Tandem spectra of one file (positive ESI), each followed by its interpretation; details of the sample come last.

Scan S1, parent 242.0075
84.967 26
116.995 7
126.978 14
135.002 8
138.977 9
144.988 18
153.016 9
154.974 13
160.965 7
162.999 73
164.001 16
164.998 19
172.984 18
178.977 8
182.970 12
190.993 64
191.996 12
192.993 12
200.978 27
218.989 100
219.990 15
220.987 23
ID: Reads as inorganic or metal-containing ion. (p = 0.80). tR 0.3 min.

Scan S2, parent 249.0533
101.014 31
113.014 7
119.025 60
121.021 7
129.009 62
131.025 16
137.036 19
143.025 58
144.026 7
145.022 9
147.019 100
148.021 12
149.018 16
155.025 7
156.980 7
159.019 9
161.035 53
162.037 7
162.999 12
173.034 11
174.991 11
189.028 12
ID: Reads as calcium adduct ion (CaC11H14N2Cl+). (p = 0.58). tR 0.3 min.

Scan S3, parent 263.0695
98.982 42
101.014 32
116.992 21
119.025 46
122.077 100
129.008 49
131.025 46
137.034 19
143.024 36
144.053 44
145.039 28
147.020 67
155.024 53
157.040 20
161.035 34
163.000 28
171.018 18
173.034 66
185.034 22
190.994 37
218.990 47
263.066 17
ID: Neutral losses: C5H8O4 to 131.025. tR 0.4 min.

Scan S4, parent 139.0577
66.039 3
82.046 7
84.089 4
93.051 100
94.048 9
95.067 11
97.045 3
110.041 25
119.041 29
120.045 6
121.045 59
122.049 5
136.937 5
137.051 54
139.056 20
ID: Neutral losses: CO2 to 95.067, CH2O2 to 93.051. tR 0.4 min.

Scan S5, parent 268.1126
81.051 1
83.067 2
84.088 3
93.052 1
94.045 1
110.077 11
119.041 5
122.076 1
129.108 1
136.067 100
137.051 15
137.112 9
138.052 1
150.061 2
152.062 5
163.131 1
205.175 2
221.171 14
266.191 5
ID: Formula candidates: C12H18N3O2S+ 0.14. tR 0.7 min.

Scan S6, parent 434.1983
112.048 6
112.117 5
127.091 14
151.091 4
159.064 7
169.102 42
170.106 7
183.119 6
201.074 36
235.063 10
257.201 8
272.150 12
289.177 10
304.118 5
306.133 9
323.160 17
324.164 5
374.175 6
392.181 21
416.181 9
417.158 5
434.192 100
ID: Neutral losses: C2H4O2 to 374.175. By mass alone: 169.102 C13H13+. tR 1.1 min.

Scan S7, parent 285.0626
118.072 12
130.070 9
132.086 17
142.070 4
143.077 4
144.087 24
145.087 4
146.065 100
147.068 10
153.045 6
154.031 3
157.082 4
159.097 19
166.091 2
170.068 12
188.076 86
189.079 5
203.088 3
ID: Tentative composition C11H14N2O5P+. A better scan would help confirm this. Much of the strong signal is not assigned to this ion. tR 1.1 min.

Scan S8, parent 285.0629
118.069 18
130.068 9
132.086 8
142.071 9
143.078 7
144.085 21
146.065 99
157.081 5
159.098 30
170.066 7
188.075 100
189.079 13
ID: Tentative composition C11H14N2O5P+. Much of the strong signal is not assigned to this ion. tR 1.3 min.

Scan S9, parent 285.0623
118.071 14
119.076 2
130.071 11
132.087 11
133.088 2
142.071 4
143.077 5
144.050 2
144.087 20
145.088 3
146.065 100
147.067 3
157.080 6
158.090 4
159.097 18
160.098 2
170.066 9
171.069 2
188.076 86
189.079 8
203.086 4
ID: Tentative composition C11H14N2O5P+. A better scan would help confirm this. Much of the strong signal is not assigned to this ion. tR 1.5 min.

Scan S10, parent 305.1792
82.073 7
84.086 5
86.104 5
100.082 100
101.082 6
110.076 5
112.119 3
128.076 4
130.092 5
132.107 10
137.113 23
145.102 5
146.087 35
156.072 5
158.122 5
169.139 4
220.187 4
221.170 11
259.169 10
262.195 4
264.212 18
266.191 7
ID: Tentative composition C14H26NO6+. The selected precursor is its M+1 isotope peak. tR 2.6 min.

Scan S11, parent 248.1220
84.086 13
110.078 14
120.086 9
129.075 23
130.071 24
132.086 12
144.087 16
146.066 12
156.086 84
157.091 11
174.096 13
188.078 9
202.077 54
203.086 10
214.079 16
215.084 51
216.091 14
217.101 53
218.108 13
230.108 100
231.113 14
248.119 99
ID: Reads as metal adduct ion. (p = 0.51). tR 2.7 min.

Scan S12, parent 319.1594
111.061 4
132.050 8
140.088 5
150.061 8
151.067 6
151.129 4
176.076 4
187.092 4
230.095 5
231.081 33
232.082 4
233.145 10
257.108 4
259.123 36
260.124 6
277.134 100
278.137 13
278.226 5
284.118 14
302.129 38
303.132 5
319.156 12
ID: Reads as metal adduct ion. (p = 0.55). tR 2.9 min.

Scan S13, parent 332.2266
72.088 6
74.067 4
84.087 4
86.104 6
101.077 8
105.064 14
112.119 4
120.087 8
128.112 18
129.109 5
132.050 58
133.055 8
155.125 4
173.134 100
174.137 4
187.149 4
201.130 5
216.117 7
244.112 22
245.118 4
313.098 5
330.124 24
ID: By mass alone: 173.134 C13H17+. Formula candidates: C17H34NO3S+ 0.28. tR 3.0 min.

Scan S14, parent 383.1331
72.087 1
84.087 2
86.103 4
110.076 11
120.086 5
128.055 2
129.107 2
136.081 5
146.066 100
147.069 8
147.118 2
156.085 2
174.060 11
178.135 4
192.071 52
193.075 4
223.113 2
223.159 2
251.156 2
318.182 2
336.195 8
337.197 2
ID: Tentative composition C14H27N2O6S2+. Likely class: Carboxylic acids and derivatives. (p = 0.71). tR 3.2 min.

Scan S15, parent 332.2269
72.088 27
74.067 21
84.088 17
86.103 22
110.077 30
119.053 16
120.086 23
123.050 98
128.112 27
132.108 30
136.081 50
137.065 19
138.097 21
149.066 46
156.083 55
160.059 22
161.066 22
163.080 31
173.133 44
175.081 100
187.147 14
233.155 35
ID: Tentative composition C20H30NO3+. This spectrum alone may not be enough to confirm it. Much of the strong signal is not assigned to this ion. tR 3.2 min.

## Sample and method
Species: Mus musculus
Instrument: impact
Infection phase: post
Health: Chagas disease (infected)
Time: day 49 post-infection
Extract: 50% methanol
Method: LC-MS C18 positive ESI, maXis Impact
Treatment: Trypanosoma cruzi infection (CL+Luc)
Material: feces
Latitude and longitude as deposited: 32.84 N, 117.26 W
MassIVE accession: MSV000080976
